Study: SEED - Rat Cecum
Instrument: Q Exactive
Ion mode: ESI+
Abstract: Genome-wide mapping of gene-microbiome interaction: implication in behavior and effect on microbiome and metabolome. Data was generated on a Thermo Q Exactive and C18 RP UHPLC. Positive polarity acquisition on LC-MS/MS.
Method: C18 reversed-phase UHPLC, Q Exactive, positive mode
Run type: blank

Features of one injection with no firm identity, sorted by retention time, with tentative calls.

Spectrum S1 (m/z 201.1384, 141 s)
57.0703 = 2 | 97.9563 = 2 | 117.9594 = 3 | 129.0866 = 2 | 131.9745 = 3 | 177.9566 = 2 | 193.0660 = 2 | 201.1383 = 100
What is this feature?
Likely inorganic or metal-containing ion. A better scan would help confirm this.

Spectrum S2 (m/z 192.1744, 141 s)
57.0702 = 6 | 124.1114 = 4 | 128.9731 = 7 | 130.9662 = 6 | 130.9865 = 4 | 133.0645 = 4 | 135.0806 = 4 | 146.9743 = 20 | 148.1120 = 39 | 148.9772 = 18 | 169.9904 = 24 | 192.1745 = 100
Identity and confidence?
Ion formula C13H22N+; adduct and structure open.

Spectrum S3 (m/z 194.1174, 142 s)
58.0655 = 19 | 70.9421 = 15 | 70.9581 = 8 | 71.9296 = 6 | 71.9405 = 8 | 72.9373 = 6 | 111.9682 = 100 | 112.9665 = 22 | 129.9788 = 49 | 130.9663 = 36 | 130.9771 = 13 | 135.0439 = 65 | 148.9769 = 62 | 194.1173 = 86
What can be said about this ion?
Likely formula C11H16NO2 ([M]+, ion C11H16NO2+). Some main peaks are unassigned, so the spectrum may be mixed.

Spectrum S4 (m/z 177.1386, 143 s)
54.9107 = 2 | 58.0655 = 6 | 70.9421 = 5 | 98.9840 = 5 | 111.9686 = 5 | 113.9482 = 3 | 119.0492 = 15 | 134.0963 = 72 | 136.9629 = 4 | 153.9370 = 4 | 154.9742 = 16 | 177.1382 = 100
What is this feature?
Tentative composition C11H17N2+.
Peaks:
- 58.0655: C3H8N+ (C8H9N lost)
- 134.0963: C9H12N+ (C2H5N lost)
- 177.1382: C11H17N2+ precursor

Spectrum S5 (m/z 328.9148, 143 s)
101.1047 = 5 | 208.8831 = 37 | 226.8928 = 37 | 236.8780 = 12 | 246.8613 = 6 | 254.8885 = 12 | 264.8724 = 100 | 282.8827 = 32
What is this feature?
Likely inorganic or metal-containing ion.

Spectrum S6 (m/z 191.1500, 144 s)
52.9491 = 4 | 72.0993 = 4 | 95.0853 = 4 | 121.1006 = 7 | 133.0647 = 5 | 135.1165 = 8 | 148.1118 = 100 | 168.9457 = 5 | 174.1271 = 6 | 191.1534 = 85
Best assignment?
No formula scored well. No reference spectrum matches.

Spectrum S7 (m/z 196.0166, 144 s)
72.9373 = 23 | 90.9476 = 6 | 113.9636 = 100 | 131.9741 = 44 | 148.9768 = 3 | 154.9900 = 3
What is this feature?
Likely inorganic or metal-containing ion.

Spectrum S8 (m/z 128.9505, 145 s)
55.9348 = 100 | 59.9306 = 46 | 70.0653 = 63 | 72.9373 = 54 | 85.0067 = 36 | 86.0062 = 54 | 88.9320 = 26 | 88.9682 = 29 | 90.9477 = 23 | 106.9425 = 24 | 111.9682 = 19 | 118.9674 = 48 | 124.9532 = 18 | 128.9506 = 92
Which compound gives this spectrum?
Likely inorganic or metal-containing ion.
